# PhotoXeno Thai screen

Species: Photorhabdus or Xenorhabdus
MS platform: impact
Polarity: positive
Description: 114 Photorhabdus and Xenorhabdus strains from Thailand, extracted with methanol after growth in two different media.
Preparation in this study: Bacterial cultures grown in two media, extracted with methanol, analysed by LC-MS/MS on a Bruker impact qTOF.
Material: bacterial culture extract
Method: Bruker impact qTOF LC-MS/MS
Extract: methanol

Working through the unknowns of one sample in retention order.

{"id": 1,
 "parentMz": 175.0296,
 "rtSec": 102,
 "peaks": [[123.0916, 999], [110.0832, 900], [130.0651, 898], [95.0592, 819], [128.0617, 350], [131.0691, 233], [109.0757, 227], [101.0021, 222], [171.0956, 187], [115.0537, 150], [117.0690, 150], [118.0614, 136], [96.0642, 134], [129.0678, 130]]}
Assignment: Formula: undetermined. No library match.

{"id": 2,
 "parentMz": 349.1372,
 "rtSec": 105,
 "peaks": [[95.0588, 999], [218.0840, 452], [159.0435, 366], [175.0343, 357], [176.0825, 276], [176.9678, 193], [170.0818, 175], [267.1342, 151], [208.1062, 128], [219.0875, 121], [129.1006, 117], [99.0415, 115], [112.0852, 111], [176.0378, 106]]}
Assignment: Tentatively 1-beta-D-Glucopyranosyl-L-tryptophan, NC(Cc1cn(C2OC(CO)C(O)C(O)C2O)c2ccccc12)C(=O)O or a related isomer (C17H22N2O7, [M+H-H2O]+). Another ion of the same compound would help confirm this.
Annotated peaks: 95.0588 C5H7N2+; 129.1006 C6H13N2O+; 159.0435 C10H7O2+ (loss of C7H14N2O4); 170.0818 C8H12NO3+ (loss of C9H9NO3); 175.0343 C5H7N2O5+ (loss of C12H14O); 267.1342 C13H19N2O4+ (loss of C4H2O2)

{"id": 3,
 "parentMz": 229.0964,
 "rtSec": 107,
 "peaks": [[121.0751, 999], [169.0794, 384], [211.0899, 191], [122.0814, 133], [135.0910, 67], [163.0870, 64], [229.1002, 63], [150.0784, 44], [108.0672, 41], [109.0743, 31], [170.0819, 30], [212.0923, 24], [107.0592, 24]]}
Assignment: Tentative composition C13H13N2O2+.
Annotated peaks: 121.0751 C7H9N2+ (loss of C6H4O2); 163.0870 C9H11N2O+ (loss of C4H2O)

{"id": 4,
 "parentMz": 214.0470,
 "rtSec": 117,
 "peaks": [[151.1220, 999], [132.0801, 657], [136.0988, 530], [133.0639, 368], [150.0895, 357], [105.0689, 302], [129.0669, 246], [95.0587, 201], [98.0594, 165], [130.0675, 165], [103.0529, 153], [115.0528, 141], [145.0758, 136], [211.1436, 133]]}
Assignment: The ion is C10H9NNaO3+. Another ion of the same compound would help confirm this. Some main peaks are unassigned, so the spectrum may be mixed.

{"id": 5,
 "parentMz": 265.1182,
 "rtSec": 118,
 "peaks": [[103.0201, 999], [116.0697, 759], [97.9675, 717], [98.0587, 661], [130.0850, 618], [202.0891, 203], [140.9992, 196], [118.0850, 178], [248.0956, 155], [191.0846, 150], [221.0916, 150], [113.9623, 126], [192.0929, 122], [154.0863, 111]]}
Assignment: Likely formula C10H20N2O4S ([M+H]+, ion C10H21N2O4S+). This scan alone may not settle the call.
Annotated peaks: 97.9675 C3NOS+ (loss of C7H21NO3); 98.0587 C5H8NO+ (loss of C5H13NO3S); 103.0201 C4H7OS+ (loss of C6H14N2O3); 113.9623 C3NO2S+ (loss of C7H21NO2); 116.0697 C5H10NO2+ (loss of C5H11NO2S); 118.0850 C5H12NO2+ (loss of C5H9NO2S); 130.0850 C6H12NO2+ (loss of C4H9NO2S); 140.9992 C6H5O2S+ (loss of C4H16N2O2); 154.0863 C8H12NO2+ (loss of C2H9NO2S); 191.0846 C7H15N2O2S+ (loss of C3H6O2); 202.0891 C9H16NO2S+ (loss of CH5NO2); 221.0916 C8H17N2O3S+ (loss of C2H4O); 248.0956 C10H18NO4S+ (loss of NH3)

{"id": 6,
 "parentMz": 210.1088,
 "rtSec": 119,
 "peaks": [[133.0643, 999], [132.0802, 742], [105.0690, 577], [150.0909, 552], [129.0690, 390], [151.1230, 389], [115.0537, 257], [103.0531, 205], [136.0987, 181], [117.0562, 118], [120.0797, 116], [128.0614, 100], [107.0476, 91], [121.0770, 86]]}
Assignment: Tentative composition C11H16NO3+. This scan alone may not settle the call.
Annotated peaks: 103.0531 C8H7+ (loss of C3H9NO3); 105.0690 C8H9+ (loss of C3H7NO3); 107.0476 C7H7O+ (loss of C4H9NO2); 115.0537 C9H7+ (loss of C2H9NO3); 120.0797 C8H10N+ (loss of C3H6O3); 129.0690 C10H9+ (loss of CH7NO3); 132.0802 C9H10N+ (loss of C2H6O3); 133.0643 C9H9O+ (loss of C2H7NO2); 150.0909 C9H12NO+ (loss of C2H4O2)

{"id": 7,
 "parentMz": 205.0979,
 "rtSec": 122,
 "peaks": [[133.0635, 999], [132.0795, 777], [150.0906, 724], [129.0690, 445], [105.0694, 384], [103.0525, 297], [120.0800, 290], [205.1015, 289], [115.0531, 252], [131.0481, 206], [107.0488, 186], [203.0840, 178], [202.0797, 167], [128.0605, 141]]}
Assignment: Likely formula C11H12N2O2 ([M+H]+, ion C11H13N2O2+).
Annotated peaks: 103.0525 C8H7+ (loss of C3H6N2O2); 105.0694 C8H9+ (loss of C3H4N2O2); 107.0488 C7H7O+ (loss of C4H6N2O); 115.0531 C9H7+ (loss of C2H6N2O2); 120.0800 C8H10N+ (loss of C3H3NO2); 129.0690 C10H9+ (loss of CH4N2O2); 131.0481 C9H7O+ (loss of C2H6N2O); 132.0795 C9H10N+ (loss of C2H3NO2); 133.0635 C9H9O+ (loss of C2H4N2O); 150.0906 C9H12NO+ (loss of C2HNO)

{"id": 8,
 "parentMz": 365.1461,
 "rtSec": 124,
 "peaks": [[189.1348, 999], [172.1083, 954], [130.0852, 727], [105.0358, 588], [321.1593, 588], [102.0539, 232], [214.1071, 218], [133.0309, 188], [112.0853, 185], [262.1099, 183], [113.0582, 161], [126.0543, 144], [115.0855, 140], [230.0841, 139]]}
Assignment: Precursor loses CO2 to 321.1593. Fragments with one fitting formula: 115.0855 C5H11N2O+, 102.0539 C4H8NO2+. Formula: undetermined. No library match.

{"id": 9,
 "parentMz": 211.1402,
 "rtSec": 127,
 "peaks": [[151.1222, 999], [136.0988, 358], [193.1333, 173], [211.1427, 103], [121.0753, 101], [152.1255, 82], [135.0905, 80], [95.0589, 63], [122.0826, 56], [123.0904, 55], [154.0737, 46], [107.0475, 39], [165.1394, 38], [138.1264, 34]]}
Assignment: Likely formula C11H18N2O2 ([M+H]+, ion C11H19N2O2+).
Annotated peaks: 95.0589 C5H7N2+ (loss of C6H12O2); 121.0753 C7H9N2+ (loss of C4H10O2); 123.0904 C7H11N2+ (loss of C4H8O2); 135.0905 C8H11N2+ (loss of C3H8O2); 151.1222 C9H15N2+ (loss of C2H4O2); 193.1333 C11H17N2O+ (loss of H2O); 211.1427 precursor

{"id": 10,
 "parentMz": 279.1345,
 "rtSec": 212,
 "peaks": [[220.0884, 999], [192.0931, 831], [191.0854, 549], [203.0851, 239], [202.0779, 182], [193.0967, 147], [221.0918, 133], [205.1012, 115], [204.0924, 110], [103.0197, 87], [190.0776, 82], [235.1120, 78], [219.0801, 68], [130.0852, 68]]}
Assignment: Ranked ion formulas (unconfirmed): C11H23N2O4S+ 0.43. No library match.

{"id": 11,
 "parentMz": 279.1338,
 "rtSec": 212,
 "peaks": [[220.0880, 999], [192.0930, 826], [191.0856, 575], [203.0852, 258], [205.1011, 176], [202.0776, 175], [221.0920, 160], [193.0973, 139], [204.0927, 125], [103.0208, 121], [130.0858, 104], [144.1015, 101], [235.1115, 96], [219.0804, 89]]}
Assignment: Ranked ion formulas (unconfirmed): C11H23N2O4S+ 0.45. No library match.

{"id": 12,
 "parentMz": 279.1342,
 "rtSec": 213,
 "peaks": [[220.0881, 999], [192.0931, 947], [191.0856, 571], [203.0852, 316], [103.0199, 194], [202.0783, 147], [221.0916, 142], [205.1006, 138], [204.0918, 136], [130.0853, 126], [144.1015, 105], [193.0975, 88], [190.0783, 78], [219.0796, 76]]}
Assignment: Ranked ion formulas (unconfirmed): C11H23N2O4S+ 0.30. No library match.

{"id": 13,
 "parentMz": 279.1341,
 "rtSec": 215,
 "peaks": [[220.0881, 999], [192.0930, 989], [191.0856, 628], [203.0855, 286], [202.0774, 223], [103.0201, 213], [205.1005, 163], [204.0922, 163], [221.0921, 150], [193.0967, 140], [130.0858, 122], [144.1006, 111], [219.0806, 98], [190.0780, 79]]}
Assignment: Ranked ion formulas (unconfirmed): C11H23N2O4S+ 0.55. The first would be C11H22N2O4S as [M+H]+. Under C11H23N2O4S+: peaks explained: 219.0806 C8H15N2O3S+, 205.1005 C8H17N2O2S+, 203.0855 C8H15N2O2S+, 191.0856 C7H15N2O2S+, 144.1006 C7H14NO2+, 130.0858 C6H12NO2+, 103.0201 C4H7OS+. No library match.

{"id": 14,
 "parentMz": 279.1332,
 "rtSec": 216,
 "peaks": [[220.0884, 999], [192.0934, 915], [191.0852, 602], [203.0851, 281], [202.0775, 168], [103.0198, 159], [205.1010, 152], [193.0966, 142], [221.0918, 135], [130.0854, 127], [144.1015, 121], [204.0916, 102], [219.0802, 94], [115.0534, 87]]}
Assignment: Ranked ion formulas (unconfirmed): C11H23N2O4S+ 0.21. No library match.

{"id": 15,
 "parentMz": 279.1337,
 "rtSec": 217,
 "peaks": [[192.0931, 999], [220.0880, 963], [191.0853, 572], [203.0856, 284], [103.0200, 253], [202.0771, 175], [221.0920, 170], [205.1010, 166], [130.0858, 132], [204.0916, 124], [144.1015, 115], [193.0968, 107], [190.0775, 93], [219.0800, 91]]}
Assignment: Ranked ion formulas (unconfirmed): C11H23N2O4S+ 0.50. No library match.

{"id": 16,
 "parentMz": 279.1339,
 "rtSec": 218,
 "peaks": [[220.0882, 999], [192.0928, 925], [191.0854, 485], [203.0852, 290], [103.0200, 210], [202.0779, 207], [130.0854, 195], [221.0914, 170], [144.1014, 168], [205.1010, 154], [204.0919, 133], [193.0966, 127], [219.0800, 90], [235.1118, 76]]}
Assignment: Ranked ion formulas (unconfirmed): C11H23N2O4S+ 0.41. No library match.

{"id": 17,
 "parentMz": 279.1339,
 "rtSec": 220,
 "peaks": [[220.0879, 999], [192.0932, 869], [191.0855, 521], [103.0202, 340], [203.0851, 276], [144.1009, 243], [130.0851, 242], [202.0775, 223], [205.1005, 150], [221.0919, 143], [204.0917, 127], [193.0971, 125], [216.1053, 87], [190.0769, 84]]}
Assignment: Ranked ion formulas (unconfirmed): C11H23N2O4S+ 0.53. The first would be C11H22N2O4S as [M+H]+. Under C11H23N2O4S+: peaks explained: 216.1053 C10H18NO2S+, 205.1005 C8H17N2O2S+, 203.0851 C8H15N2O2S+, 191.0855 C7H15N2O2S+, 144.1009 C7H14NO2+, 130.0851 C6H12NO2+, 103.0202 C4H7OS+. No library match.

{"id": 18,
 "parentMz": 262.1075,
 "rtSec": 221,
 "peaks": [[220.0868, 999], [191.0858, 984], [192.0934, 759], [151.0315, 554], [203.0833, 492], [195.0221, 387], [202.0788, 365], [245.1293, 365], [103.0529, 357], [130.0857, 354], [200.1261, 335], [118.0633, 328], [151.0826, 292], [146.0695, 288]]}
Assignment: Formula: undetermined. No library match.

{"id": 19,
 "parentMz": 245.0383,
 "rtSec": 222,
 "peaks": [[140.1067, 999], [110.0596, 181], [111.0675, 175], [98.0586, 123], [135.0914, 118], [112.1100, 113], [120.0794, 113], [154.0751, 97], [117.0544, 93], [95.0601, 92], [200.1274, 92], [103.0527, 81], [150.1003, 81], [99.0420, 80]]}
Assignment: Formula: undetermined. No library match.

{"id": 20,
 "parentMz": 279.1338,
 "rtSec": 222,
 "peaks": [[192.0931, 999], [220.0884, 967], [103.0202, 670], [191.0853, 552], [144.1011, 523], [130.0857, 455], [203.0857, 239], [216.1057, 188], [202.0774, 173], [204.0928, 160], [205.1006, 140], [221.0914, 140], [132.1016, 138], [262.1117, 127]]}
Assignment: Ranked ion formulas (unconfirmed): C11H23N2O4S+ 0.34. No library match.

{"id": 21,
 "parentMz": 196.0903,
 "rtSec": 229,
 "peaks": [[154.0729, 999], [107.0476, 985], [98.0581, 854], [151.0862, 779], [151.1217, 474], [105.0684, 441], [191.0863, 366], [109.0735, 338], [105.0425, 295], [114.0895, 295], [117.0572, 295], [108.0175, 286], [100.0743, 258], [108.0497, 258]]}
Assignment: Formula: undetermined. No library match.

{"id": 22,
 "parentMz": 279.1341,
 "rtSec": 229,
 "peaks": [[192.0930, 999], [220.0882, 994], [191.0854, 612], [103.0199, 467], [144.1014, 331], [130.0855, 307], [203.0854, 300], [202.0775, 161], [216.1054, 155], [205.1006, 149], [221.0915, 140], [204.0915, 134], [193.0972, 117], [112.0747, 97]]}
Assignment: Ranked ion formulas (unconfirmed): C11H23N2O4S+ 0.52. The first would be C11H22N2O4S as [M+H]+. Under C11H23N2O4S+: fragments: 216.1054 C10H18NO2S+, 205.1006 C8H17N2O2S+, 203.0854 C8H15N2O2S+, 191.0854 C7H15N2O2S+, 144.1014 C7H14NO2+, 130.0855 C6H12NO2+, 112.0747 C6H10NO+, 103.0199 C4H7OS+. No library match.

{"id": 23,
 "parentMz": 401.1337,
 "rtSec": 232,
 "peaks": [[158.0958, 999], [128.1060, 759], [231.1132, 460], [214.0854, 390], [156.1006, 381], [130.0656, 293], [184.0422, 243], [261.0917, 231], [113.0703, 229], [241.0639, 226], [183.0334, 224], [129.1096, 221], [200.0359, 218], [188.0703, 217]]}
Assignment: Formula: undetermined. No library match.

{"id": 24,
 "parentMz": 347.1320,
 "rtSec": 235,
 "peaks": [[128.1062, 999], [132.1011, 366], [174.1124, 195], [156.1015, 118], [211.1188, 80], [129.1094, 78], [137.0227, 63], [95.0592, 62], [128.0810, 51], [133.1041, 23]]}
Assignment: Likely formula C16H18N4O5 ([M+H]+, ion C16H19N4O5+). This scan alone may not settle the call.
Candidates for C16H18N4O5 [M+H]+, with the chance of each: CC1OC(c2cccc(O)c2O)=NC1C(=O)N(O)CCc1c[nH]cn1, p=25%; OPV, CC1ON(CCc2cnc[nH]2)C(=O)C1NC(=O)c1cccc(O)c1O, p=18%; something else, p=57%
Annotated peaks: 95.0592 C5H7N2+; 128.0810 C5H10N3O+; 128.1062 C7H14NO+; 132.1011 C6H14NO2+; 137.0227 C7H5O3+; 156.1015 C8H14NO2+ (loss of C8H5N3O3); 211.1188 C9H15N4O2+ (loss of C7H4O3)

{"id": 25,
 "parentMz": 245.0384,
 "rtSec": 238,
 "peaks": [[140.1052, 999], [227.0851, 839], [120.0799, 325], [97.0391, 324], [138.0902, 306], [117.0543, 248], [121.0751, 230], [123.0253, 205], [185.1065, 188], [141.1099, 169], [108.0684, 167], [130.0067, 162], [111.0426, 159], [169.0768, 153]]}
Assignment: Formula: undetermined. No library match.

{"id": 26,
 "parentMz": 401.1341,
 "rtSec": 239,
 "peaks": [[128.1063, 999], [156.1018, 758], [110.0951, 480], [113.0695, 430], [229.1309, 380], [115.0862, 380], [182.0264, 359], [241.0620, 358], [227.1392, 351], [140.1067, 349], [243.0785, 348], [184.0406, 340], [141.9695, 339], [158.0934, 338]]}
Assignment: Fragments with one fitting formula: 115.0862 C5H11N2O+. Ranked ion formulas (unconfirmed): C17H25N2O7S+ 0.24. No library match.

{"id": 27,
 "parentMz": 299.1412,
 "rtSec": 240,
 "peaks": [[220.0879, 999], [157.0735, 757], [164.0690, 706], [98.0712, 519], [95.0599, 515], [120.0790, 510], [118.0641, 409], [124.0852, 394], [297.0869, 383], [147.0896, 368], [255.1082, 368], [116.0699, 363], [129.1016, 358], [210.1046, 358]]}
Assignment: Fragments with one fitting formula: 116.0699 C5H10NO2+. Ranked ion formulas (unconfirmed): C14H23N2O3S+ 0.22. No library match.

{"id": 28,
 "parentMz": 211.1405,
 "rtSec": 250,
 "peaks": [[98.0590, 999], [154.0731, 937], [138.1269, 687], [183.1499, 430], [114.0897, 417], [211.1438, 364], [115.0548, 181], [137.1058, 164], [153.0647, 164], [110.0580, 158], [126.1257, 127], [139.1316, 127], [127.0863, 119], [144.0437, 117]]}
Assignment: Tentatively Cyclo(proline-leucine), CC(C)CC1NC(=O)C2CCCN2C1=O or a related isomer (C11H18N2O2, [M+H]+).
Candidates for C11H18N2O2 [M+H]+, with the chance of each: Cyclo(proline-leucine), CC(C)CC1NC(=O)C2CCCN2C1=O, p=61%; something else, p=39%
Annotated peaks: 98.0590 C5H8NO+ (loss of C6H11NO); 110.0580 C6H8NO+ (loss of C5H11NO); 114.0897 C6H12NO+ (loss of C5H7NO); 115.0548 C9H7+ (loss of C2H12N2O2); 126.1257 C8H16N+ (loss of C3H3NO2); 127.0863 C6H11N2O+ (loss of C5H8O); 137.1058 C8H13N2+ (loss of C3H6O2); 138.1269 C9H16N+ (loss of C2H3NO2); 153.0647 C7H9N2O2+ (loss of C4H10); 183.1499 C10H19N2O+ (loss of CO); 211.1438 precursor

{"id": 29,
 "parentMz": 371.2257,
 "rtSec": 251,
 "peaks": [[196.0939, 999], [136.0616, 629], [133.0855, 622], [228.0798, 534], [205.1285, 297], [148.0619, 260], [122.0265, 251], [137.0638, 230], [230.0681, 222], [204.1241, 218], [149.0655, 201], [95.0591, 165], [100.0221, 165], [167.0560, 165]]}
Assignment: Formula: undetermined. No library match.
